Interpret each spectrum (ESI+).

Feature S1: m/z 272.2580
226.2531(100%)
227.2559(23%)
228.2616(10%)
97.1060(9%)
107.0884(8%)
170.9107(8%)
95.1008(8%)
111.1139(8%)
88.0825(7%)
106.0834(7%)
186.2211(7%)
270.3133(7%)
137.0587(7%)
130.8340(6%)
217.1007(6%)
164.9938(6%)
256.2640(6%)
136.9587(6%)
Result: Ion C16H34NO2+, likely [M+H]+ of C16H33NO2; structure open. Likely class: Carboxylic acids and derivatives. (p = 0.73). tR 362 s.
Fragment ions: 226.2531 C15H32N+ (CH2O2 lost); 186.2211 C12H28N+ (C4H6O2 lost)

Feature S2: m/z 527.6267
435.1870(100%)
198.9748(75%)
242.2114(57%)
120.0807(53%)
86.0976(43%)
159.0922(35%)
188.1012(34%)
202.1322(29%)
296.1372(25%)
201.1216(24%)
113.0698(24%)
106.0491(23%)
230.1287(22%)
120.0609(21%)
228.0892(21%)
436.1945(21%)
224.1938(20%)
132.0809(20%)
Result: Fragments with one fitting formula: 106.0491 C3H8NO3+, 86.0976 C5H12N+. Possible markers: 86.0976 (leucine or isoleucine immonium). tR 370 s.

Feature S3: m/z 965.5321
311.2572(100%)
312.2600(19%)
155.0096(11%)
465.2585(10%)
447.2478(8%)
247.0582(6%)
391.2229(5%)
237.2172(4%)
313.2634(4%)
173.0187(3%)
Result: Ion formula probably C44H87O18P2+. Likely class: Glycerophospholipids. (p = 0.81). tR 373 s.
Fragment ions: 311.2572 C19H35O3+; 155.0096 C3H8O5P+

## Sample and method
Source given for the study: environmental samples
Acquired on: maXis
Study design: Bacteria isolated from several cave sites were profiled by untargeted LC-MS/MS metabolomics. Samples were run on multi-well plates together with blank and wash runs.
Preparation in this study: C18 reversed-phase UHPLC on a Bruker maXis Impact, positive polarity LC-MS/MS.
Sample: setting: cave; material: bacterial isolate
Title: Cave Bacteria Metabolic Profiling
Accession: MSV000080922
